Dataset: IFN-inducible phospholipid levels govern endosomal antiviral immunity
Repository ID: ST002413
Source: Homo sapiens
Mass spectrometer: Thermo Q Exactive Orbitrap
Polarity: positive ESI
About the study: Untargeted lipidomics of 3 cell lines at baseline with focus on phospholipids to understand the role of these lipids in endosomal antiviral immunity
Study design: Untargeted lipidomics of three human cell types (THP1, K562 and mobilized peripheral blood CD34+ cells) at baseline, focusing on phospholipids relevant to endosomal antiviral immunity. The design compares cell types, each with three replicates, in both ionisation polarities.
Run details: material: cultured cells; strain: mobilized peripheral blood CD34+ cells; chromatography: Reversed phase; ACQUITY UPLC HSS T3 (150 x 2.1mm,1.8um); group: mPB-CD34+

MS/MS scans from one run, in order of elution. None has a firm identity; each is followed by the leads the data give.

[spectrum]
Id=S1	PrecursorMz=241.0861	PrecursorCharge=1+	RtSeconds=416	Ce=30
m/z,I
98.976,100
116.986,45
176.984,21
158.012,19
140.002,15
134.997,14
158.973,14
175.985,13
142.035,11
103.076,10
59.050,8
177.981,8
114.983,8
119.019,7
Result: Small ions: 103.076 C5H11O2+. The spectrum may be mixed.

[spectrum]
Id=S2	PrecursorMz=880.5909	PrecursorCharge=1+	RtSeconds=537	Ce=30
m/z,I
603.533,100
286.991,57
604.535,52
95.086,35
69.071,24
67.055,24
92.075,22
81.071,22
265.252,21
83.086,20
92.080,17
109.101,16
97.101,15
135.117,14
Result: The ion is C45H87NO13P+. Likely class: Glycerophospholipids. (p = 1.00).
Fragment ions: 67.055 C5H7+; 69.071 C5H9+; 81.071 C6H9+; 83.086 C6H11+; 95.086 C7H11+; 97.101 C7H13+; 109.101 C8H13+; 135.117 C10H15+

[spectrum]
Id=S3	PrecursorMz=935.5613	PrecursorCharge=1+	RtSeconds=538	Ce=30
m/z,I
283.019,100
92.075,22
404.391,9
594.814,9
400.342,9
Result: Likely the lipid PI 40:5 (C49H85O13P, [M+Na]+). (p = 0.82).
Fragment ions: 283.019 C6H13NaO9P+

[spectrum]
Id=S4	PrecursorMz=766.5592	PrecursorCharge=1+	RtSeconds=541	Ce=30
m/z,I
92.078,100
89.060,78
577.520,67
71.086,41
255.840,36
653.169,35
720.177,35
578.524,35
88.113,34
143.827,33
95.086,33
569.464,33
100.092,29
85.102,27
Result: Tentative composition C40H81NO10P+.

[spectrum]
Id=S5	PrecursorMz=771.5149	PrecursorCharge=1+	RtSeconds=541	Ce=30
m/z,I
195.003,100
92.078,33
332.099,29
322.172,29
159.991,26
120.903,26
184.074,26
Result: Likely formula C40H77O10P ([M+Na]+, ion C40H77NaO10P+). Likely class: Glycerophospholipids. A better scan would help confirm this. (p = 0.87).
Fragment ions: 184.074 C9H12O4+•; 195.003 C3H9NaO6P+

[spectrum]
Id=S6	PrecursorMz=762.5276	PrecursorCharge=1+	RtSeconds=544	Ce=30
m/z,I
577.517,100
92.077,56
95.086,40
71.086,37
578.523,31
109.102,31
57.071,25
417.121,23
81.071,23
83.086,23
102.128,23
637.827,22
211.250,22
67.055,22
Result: The ion is C40H77NO10P+.

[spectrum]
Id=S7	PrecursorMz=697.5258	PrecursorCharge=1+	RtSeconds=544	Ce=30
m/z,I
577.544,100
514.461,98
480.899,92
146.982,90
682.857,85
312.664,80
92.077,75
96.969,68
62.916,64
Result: Tentatively the lipid SM 32:1;O2 (C37H75N2O6P, [M+Na]+). Much of the strong signal is not assigned to this ion.

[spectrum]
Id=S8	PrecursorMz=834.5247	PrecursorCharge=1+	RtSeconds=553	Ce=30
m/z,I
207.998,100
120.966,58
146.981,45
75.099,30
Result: Tentatively the lipid PS 38:4 (C44H78NO10P, [M+Na]+). This ion alone may not settle the call. (p = 0.68).
Fragment ions: 146.981 C3HNO6+•

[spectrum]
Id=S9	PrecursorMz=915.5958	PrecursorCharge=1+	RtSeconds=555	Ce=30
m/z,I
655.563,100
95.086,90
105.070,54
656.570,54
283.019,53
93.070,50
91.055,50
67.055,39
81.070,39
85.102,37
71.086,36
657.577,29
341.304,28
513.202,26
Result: Tentative composition C49H88O13P+. (p = 0.79).
Fragment ions: 67.055 C5H7+; 71.086 C5H11+; 81.070 C6H9+; 85.102 C6H13+; 91.055 C7H7+; 93.070 C7H9+; 95.086 C7H11+; 105.070 C8H9+

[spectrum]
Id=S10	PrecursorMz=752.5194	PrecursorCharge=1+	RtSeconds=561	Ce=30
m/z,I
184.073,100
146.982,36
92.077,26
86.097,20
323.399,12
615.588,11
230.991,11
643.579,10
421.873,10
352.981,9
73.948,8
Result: Tentative composition C40H76NNaO8P+. Likely class: Glycerophospholipids. A better scan would help confirm this. (p = 0.87).
Fragment ions: 86.097 C5H12N+; 146.982 C2H5NaO4P+

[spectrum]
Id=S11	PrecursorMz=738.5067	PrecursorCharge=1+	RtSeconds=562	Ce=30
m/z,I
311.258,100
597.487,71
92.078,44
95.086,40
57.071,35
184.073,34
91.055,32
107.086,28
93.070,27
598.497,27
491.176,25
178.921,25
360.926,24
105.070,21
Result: The ion is C41H73NO8P+.

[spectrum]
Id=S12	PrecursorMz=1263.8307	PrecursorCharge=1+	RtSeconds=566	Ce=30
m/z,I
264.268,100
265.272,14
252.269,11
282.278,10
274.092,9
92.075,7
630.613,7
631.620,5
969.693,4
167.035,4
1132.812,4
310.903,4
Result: Likely formula C65H118N2O21 ([M+H]+, ion C65H119N2O21+).

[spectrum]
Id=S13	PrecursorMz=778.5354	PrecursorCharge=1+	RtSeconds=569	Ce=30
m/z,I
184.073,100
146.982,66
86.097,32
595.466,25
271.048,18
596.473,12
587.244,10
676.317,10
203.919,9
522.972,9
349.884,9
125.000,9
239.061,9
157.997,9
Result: The ion is C42H78NNaO8P+. Likely class: Glycerophospholipids. A better scan would help confirm this. (p = 0.95).
Fragment ions: 86.097 C5H12N+; 146.982 C2H5NaO4P+; 157.997 C3H6NNaO3P+

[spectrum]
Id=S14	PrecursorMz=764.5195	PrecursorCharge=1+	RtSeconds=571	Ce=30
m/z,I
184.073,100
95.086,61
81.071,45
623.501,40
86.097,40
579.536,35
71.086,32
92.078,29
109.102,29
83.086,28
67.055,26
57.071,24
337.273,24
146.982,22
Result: Tentative composition C41H76NNaO8P+. (p = 0.75).
Fragment ions: 57.071 C4H9+; 67.055 C5H7+; 71.086 C5H11+; 81.071 C6H9+; 83.086 C6H11+; 86.097 C5H12N+; 95.086 C7H11+; 109.102 C8H13+; 146.982 C2H5NaO4P+; 337.273 C19H38NaO3+

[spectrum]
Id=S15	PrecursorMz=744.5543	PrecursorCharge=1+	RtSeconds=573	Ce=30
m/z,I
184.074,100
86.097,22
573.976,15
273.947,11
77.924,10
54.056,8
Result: Tentative composition C41H79NO8P+. Likely class: Glycerophospholipids. (p = 0.87).
Fragment ions: 86.097 C5H12N+; 184.074 C5H15NO4P+

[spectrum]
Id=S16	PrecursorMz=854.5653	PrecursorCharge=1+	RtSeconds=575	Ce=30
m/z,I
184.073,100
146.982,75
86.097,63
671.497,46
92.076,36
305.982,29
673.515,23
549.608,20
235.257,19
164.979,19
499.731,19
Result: Tentative composition C48H82NNaO8P+. Likely class: Glycerophospholipids. This ion alone may not settle the call. (p = 0.89).
Fragment ions: 86.097 C5H12N+; 146.982 C2H5NaO4P+

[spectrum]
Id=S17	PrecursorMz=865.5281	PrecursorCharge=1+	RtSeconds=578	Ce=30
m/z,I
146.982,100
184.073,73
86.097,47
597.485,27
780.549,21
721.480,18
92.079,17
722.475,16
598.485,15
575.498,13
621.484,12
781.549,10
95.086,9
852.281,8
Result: Small ions: 95.086 C7H11+, 86.097 C5H12N+.

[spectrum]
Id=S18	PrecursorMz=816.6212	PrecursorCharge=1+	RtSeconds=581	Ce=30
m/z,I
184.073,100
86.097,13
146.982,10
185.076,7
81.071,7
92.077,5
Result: Small ions: 86.097 C5H12N+, 81.071 C6H9+.

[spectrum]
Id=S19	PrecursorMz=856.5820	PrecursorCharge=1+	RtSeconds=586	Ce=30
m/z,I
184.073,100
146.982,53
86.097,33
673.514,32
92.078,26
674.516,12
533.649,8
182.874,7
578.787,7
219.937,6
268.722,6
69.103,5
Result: Tentative composition C48H84NNaO8P+. Likely class: Glycerophospholipids. (p = 0.52).
Fragment ions: 86.097 C5H12N+; 146.982 C2H5NaO4P+

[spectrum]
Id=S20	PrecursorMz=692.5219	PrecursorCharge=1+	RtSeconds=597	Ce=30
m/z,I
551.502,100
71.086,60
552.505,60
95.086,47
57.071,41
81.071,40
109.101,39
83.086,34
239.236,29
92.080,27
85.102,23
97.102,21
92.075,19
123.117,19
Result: The ion is C37H75NO8P+. Likely class: Glycerophospholipids. (p = 1.00).
Fragment ions: 57.071 C4H9+; 71.086 C5H11+; 81.071 C6H9+; 83.086 C6H11+; 85.102 C6H13+; 95.086 C7H11+; 97.102 C7H13+; 109.101 C8H13+; 123.117 C9H15+

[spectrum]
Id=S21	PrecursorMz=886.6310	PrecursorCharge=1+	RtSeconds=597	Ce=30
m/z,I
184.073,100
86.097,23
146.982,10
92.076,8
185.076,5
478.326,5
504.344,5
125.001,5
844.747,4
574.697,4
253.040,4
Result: Likely formula C52H88NO8P ([M+H]+, ion C52H89NO8P+). Likely class: Glycerophospholipids. (p = 0.84).
Fragment ions: 86.097 C5H12N+; 125.001 C2H6O4P+; 184.073 C5H15NO4P+

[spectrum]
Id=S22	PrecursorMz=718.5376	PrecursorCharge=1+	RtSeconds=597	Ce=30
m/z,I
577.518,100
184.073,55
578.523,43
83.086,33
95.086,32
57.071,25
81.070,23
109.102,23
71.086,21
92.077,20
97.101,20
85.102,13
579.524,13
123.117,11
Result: The ion is C39H77NO8P+. Likely class: Glycerophospholipids. (p = 0.99).
Fragment ions: 57.071 C4H9+; 71.086 C5H11+; 81.070 C6H9+; 83.086 C6H11+; 85.102 C6H13+; 95.086 C7H11+; 97.101 C7H13+; 109.102 C8H13+; 123.117 C9H15+; 184.073 C5H15NO4P+

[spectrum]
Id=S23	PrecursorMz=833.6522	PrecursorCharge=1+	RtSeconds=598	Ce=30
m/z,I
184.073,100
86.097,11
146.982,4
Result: Tentative composition C47H91N2NaO6P+. (p = 0.67).
Fragment ions: 86.097 C5H12N+; 146.982 C2H5NaO4P+

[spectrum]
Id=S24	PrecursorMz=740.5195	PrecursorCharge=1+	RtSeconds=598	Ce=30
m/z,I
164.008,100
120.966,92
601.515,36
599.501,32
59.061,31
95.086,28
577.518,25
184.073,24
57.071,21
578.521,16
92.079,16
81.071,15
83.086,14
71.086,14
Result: Tentative composition C39H76NNaO8P+. Likely class: Glycerophospholipids. (p = 0.88).
Fragment ions: 57.071 C4H9+; 71.086 C5H11+; 81.071 C6H9+; 83.086 C6H11+; 95.086 C7H11+; 164.008 C2H8NNaO4P+; 577.518 C35H70NaO4+

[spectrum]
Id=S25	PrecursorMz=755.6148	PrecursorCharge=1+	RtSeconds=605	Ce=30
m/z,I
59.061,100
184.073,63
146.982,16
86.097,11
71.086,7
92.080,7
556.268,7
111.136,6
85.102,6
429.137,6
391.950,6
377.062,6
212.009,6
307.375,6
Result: Small ions: 86.097 C5H12N+, 71.086 C5H11+.

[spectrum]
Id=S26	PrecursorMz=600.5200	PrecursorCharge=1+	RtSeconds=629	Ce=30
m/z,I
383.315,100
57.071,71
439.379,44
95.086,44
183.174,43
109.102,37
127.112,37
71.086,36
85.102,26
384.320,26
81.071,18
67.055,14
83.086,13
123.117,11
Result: The ion is C35H70NO6+. Likely class: Glycerolipids. (p = 1.00).
Fragment ions: 57.071 C4H9+; 67.055 C5H7+; 71.086 C5H11+; 81.071 C6H9+; 83.086 C6H11+; 85.102 C6H13+; 95.086 C7H11+; 109.102 C8H13+; 123.117 C9H15+; 127.112 C8H15O+; 183.174 C12H23O+; 439.379 C27H51O4+

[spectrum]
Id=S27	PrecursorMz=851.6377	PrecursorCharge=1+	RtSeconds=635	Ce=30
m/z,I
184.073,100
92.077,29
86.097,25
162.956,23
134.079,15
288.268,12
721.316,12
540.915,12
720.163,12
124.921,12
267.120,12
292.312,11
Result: Tentatively the lipid SM 42:2;O2 (C47H93N2O6P, [M+K]+). This ion alone may not settle the call. (p = 0.50).
Fragment ions: 86.097 C5H12N+; 162.956 C2H5KO4P+

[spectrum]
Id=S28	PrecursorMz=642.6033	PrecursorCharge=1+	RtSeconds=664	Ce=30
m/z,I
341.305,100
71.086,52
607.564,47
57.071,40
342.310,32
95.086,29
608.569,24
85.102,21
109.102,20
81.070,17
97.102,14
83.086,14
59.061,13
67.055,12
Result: The ion is C39H80NO5+. Likely class: Glycerolipids. (p = 1.00).
Fragment ions: 57.071 C4H9+; 67.055 C5H7+; 71.086 C5H11+; 81.070 C6H9+; 83.086 C6H11+; 85.102 C6H13+; 95.086 C7H11+; 97.102 C7H13+; 109.102 C8H13+

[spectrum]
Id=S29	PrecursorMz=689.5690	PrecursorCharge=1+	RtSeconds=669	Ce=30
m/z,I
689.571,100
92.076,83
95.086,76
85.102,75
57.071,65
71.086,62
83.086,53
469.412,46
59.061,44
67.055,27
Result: The ion is C41H78NaO6+. Likely class: Glycerolipids. This ion alone may not settle the call. (p = 0.98).
Fragment ions: 57.071 C4H9+; 67.055 C5H7+; 71.086 C5H11+; 83.086 C6H11+; 85.102 C6H13+; 95.086 C7H11+; 689.571 C41H78NaO6+ precursor
